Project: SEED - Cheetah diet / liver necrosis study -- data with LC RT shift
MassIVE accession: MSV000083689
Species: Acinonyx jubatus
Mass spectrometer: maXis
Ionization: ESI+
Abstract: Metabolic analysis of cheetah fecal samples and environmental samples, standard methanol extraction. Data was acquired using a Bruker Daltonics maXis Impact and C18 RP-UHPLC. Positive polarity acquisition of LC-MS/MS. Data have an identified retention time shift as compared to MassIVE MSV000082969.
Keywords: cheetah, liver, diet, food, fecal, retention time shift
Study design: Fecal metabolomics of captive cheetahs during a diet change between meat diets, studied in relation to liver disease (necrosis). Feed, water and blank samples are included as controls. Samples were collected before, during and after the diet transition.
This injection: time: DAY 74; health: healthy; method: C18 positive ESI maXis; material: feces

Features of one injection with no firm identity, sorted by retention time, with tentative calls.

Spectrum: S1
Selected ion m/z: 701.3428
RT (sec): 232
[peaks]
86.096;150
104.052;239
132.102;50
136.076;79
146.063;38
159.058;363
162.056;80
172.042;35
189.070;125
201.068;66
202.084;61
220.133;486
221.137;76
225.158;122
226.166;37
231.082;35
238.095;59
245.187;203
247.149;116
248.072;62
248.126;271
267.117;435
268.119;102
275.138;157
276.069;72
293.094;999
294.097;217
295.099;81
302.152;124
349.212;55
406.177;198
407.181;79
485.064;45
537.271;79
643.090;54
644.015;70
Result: Fragments with one fitting formula: 136.076 C8H10NO+, 132.102 C6H14NO2+, 86.096 C5H12N+. No confident formula. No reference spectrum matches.

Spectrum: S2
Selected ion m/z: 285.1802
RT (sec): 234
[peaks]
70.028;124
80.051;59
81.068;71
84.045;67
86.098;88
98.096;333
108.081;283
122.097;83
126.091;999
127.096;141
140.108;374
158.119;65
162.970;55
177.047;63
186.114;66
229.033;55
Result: Likely formula C14H24N2O4 ([M+H]+, ion C14H25N2O4+). Confidence 0.80.
Peak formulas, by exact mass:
  140.108: C8H14NO+ (C6H11NO3 lost)
  126.091: C7H12NO+ (C7H13NO3 lost)
  122.097: C8H12N+ (C6H13NO4 lost)
  108.081: C7H10N+ (C7H15NO4 lost)
  98.096: C6H12N+ (C8H13NO4 lost)
  84.045: C4H6NO+
  70.028: C3H4NO+

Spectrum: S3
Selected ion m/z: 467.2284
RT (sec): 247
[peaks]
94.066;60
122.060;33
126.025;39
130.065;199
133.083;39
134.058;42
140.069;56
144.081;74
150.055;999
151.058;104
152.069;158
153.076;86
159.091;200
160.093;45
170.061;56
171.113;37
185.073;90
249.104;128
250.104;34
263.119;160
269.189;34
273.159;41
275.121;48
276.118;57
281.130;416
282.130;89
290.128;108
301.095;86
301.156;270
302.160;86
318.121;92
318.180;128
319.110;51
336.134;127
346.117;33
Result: Tentative composition C25H31N4O5+. Confidence 0.62.
Peak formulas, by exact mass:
  336.134: C19H18N3O3+ (C6H13NO2 lost)
  318.180: C17H24N3O3+ (C8H7NO2 lost)
  301.156: C17H21N2O3+ (C8H10N2O2 lost)
  290.128: C18H16N3O+ (C7H15NO4 lost)
  273.159: C16H21N2O2+ (C9H10N2O3 lost)
  263.119: C17H15N2O+
  159.091: C10H11N2+
  152.069: C6H8N4O+•
  150.055: C8H8NO2+
  144.081: C10H10N+
  130.065: C9H8N+

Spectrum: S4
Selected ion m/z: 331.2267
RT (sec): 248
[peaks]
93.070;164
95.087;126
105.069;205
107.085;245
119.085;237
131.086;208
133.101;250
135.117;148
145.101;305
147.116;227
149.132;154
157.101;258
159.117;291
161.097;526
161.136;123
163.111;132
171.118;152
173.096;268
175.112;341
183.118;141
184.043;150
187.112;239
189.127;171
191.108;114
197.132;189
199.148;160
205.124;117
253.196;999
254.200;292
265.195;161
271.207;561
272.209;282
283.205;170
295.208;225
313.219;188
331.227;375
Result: Ion formula C21H31O3+; adduct and structure open. Confidence 1.00.
Possible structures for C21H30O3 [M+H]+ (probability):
  CC(=O)OC1CCC2(C)C(CCC3C4=CCC(=O)C4(C)CCC32)C1 (11%)
  CC(=O)OC1CCC2(C)C(CCC3C4=CC(=O)CC4(C)CCC32)C1 (7%)
  CC(=O)OC1CCC2(C)C(CCC3C4CCC(=O)C(C)=C4CC32)C1 (5%)
  CC(=O)OC1CCC2(C)C3=CC(=O)C4(C)CCCC4C3CCC2C1 (4%)
  not listed (73%)
Peak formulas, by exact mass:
  331.227: C21H31O3+ precursor
  283.205: C20H27O+ (CH4O2 lost)
  265.195: C20H25+ (CH6O3 lost)
  199.148: C15H19+ (C6H12O3 lost)
  197.132: C15H17+ (C6H14O3 lost)
  189.127: C13H17O+ (C8H14O2 lost)
  187.112: C13H15O+ (C8H16O2 lost)
  175.112: C12H15O+ (C9H16O2 lost)
  173.096: C12H13O+ (C9H18O2 lost)
  163.111: C11H15O+ (C10H16O2 lost)
  159.117: C12H15+ (C9H16O3 lost)
  157.101: C12H13+ (C9H18O3 lost)
  149.132: C11H17+ (C10H14O3 lost)
  147.116: C11H15+ (C10H16O3 lost)
  145.101: C11H13+ (C10H18O3 lost)
  135.117: C10H15+ (C11H16O3 lost)
  133.101: C10H13+ (C11H18O3 lost)
  131.086: C10H11+
  119.085: C9H11+
  107.085: C8H11+
  105.069: C8H9+
  93.070: C7H9+

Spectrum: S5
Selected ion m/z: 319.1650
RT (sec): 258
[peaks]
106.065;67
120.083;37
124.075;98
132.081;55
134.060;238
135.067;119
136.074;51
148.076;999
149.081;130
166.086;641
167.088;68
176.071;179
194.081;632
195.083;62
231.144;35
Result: Likely formula C17H22N2O4 ([M+H]+, ion C17H23N2O4+). Confidence 0.88.
Peak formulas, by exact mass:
  194.081: C10H12NO3+ (C7H11NO lost)
  176.071: C10H10NO2+ (C7H13NO2 lost)
  166.086: C9H12NO2+ (C8H11NO2 lost)
  148.076: C9H10NO+ (C8H13NO3 lost)
  135.067: C8H9NO+•
  134.060: C8H8NO+ (C9H15NO3 lost)
  132.081: C9H10N+ (C8H13NO4 lost)
  124.075: C7H10NO+ (C10H13NO3 lost)
  106.065: C7H8N+

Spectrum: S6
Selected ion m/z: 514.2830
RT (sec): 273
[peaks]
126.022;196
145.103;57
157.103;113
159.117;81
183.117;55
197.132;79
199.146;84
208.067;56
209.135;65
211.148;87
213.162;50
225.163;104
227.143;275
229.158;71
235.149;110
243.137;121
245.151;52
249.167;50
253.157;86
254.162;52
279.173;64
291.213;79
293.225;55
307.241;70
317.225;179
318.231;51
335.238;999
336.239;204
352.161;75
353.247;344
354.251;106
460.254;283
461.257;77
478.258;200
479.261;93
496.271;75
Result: Ion formula C26H44NO7S+; adduct and structure open.

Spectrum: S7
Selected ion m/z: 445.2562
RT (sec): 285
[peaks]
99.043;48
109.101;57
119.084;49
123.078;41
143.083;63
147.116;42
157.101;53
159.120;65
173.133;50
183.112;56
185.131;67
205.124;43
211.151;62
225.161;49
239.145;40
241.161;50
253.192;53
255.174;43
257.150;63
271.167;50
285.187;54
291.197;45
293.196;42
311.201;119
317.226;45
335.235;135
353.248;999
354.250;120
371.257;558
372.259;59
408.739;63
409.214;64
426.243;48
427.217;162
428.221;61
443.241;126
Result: Likely formula C24H38O6 ([M+Na]+, ion C24H38NaO6+). Confidence 0.74.
Peak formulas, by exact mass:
  371.257: C24H35O3+ (H3NaO3 lost)
  353.248: C24H33O2+ (H5NaO4 lost)
  335.235: C22H32NaO+ (C2H6O5 lost)
  311.201: C21H27O2+ (C3H11NaO4 lost)
  293.196: C14H29O6+ (C10H9Na lost)
  271.167: C16H24NaO2+ (C8H14O4 lost)
  257.150: C15H22NaO2+ (C9H16O4 lost)
  255.174: C18H23O+ (C6H15NaO5 lost)
  173.133: C13H17+
  157.101: C12H13+
  123.078: C6H12NaO+
  109.101: C8H13+

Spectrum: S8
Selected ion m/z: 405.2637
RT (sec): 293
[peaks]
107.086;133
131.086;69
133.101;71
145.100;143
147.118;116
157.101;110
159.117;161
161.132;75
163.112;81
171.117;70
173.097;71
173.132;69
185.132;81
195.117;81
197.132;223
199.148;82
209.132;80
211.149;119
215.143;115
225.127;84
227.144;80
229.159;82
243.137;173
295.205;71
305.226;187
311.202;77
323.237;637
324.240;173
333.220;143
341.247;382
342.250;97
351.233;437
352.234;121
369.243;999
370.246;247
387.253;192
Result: Likely formula C24H36O5 ([M+H]+, ion C24H37O5+). Confidence 0.97.
Possible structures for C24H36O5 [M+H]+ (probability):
  7beta-hydroxy-3,12-dioxo-5beta-cholan-24-oate, CC(CCC(=O)O)C1CCC2C3C(O)CC4CC(=O)CCC4(C)C3CC(=O)C12C (9%)
  3alpha-Hydroxy-11,12-dioxo-5beta-cholan-24-oic Acid, CC(CCC(=O)O)C1CCC2C3CCC4CC(O)CCC4(C)C3C(=O)C(=O)C12C (4%)
  not listed (87%)
Peak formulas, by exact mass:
  387.253: C24H35O4+ (H2O lost)
  369.243: C24H33O3+ (2 H2O lost)
  341.247: C23H33O2+ (CH2O2 + H2O lost)
  333.220: C24H29O+ (H8O4 lost)
  323.237: C23H31O+ (CH6O4 lost)
  305.226: C23H29+ (CH8O5 lost)
  295.205: C21H27O+ (C3H10O4 lost)
  243.137: C16H19O2+ (C8H18O3 lost)
  229.159: C16H21O+ (C8H16O4 lost)
  227.144: C16H19O+ (C8H18O4 lost)
  215.143: C15H19O+ (C9H18O4 lost)
  209.132: C16H17+ (C8H20O5 lost)
  199.148: C15H19+
  197.132: C15H17+
  195.117: C15H15+
  185.132: C14H17+
  173.132: C13H17+
  173.097: C12H13O+
  171.117: C13H15+
  163.112: C11H15O+
  161.132: C12H17+
  159.117: C12H15+
  157.101: C12H13+
  145.100: C11H13+
  133.101: C10H13+
  131.086: C10H11+
  107.086: C8H11+

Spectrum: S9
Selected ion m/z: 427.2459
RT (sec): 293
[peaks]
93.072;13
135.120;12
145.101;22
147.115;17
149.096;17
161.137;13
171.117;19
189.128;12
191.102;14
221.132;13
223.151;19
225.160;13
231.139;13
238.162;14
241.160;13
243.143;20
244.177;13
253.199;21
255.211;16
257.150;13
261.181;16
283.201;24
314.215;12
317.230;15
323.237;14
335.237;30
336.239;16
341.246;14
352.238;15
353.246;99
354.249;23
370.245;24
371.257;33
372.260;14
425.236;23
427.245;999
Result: Tentative composition C24H36NaO5+. Confidence 0.79.
Peak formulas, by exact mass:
  427.245: C24H36NaO5+ precursor
  341.246: C23H33O2+ (CH3NaO3 lost)
  335.237: C24H31O+ (H5NaO4 lost)
  323.237: C23H31O+ (CH5NaO4 lost)
  261.181: C15H26NaO2+ (C9H10O3 lost)
  257.150: C15H22NaO2+ (C9H14O3 lost)
  255.211: C19H27+ (C5H9NaO5 lost)
  231.139: C15H19O2+ (C9H17NaO3 lost)
  221.132: C17H17+
  189.128: C13H17O+
  171.117: C13H15+
  149.096: C10H13O+
  145.101: C11H13+

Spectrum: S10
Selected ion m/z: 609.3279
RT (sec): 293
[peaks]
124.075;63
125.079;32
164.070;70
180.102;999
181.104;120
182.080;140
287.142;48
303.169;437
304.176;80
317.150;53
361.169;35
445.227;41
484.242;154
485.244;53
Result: Likely formula C33H44N4O7 ([M+H]+, ion C33H45N4O7+). Confidence 0.85.
Possible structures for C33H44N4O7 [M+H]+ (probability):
  CCC1=C(C)C(Cc2[nH]c(Cc3[nH]c(CC4NC(=O)C(C)=C4CCO)c(C)c3CCC(=O)O)c(CCC(=O)O)c2C)NC1=O (30%)
  CC=C1C(=O)NC(Cc2[nH]c(Cc3[nH]c(=CC4NC(=O)C(C)C4CC)c(=CO)c3CCC(=O)O)c(CCC(=O)O)c2C)C1C (4%)
  CCC1C(=O)NC(Cc2[nH]c(Cc3[nH]c(C=C4NC(=O)C(C)C4CC)c(C)c3CCC(=O)O)c(CCC(=O)O)c2C)C1=CO (4%)
  not listed (62%)
Peak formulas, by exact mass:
  445.227: C31H29N2O+ (C2H16N2O6 lost)
  317.150: C17H21N2O4+
  304.176: C14H26NO6+
  303.169: C17H23N2O3+
  182.080: C9H12NO3+
  180.102: C10H14NO2+
  164.070: C9H10NO2+
  124.075: C7H10NO+

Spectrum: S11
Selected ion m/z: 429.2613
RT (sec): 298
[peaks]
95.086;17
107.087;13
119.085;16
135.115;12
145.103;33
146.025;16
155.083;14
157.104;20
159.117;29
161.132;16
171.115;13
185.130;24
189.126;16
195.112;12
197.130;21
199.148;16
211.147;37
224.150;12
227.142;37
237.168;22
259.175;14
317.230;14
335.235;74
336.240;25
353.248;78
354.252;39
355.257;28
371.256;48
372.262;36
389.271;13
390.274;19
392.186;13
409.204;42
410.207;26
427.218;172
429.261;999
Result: Ion formula C24H38NaO5+; adduct and structure open.

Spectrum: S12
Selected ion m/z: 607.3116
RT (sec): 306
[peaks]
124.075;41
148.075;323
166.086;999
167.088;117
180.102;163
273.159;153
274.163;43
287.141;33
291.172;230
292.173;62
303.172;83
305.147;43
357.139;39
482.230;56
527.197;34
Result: Likely formula C33H42N4O7 ([M+H]+, ion C33H43N4O7+). Likely class: Tetrapyrroles and derivatives. Confidence 0.72.
Peak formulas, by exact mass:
  291.172: C19H21N3+•
  273.159: C16H21N2O2+
  180.102: C10H14NO2+
  166.086: C9H12NO2+
  148.075: C9H10NO+
  124.075: C7H10NO+

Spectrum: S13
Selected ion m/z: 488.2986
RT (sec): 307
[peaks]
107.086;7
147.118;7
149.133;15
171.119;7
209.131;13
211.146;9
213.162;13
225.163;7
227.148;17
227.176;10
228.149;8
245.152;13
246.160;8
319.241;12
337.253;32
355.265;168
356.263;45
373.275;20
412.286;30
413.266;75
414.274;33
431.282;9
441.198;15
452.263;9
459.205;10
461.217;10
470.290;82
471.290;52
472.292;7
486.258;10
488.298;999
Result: Ion formula C26H43NNaO6+; adduct and structure open. A better scan would help confirm this.

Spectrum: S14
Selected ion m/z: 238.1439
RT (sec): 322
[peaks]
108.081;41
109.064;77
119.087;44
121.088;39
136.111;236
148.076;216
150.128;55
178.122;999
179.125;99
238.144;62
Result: Likely formula C13H19NO3 ([M+H]+, ion C13H20NO3+). Confidence 0.89.
Peak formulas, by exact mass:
  238.144: C13H20NO3+ precursor
  178.122: C11H16NO+ (C2H4O2 lost)
  150.128: C10H16N+ (C3H4O3 lost)
  148.076: C9H10NO+ (C4H10O2 lost)
  136.111: C9H14N+ (C4H6O3 lost)
  109.064: C7H9O+ (C6H11NO2 lost)
  108.081: C7H10N+ (C6H10O3 lost)

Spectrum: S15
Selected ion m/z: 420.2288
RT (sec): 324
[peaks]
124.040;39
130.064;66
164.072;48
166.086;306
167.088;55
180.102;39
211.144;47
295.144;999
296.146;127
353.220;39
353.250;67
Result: Tentative composition C25H30N3O3+. Confidence 0.61.
Peak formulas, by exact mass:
  295.144: C18H19N2O2+ (C7H11NO lost)
  211.144: C11H19N2O2+
  166.086: C9H12NO2+
  130.064: C9H8N+

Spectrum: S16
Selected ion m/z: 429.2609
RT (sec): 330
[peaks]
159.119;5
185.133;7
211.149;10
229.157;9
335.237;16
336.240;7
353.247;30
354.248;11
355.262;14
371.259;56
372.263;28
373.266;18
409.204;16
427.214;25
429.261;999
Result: [M+Na]+ of C24H38O5; best candidate, uncertain: 7-Ketodeoxycholic acid, CC(CCC(=O)O)C1CCC2C3C(=O)CC4CC(O)CCC4(C)C3CC(O)C12C. Confidence 0.52.
Possible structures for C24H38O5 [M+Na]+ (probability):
  7-Ketodeoxycholic acid, CC(CCC(=O)O)C1CCC2C3C(=O)CC4CC(O)CCC4(C)C3CC(O)C12C (52%)
  CC(CCC(=O)O)C1CCC2C3C(=O)C(O)C4CC(O)CCC4(C)C3CCC12C (7%)
  CC(CCC(=O)O)C1CCC2C3C(=O)CC4CC(O)CCC4(C)C3C(O)CC12C (6%)
  not listed (35%)
Peak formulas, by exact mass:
  429.261: C24H38NaO5+ precursor
  371.259: C24H35O3+ (H3NaO2 lost)
  353.247: C24H33O2+ (H5NaO3 lost)
  335.237: C24H31O+ (H7NaO4 lost)
  211.149: C16H19+
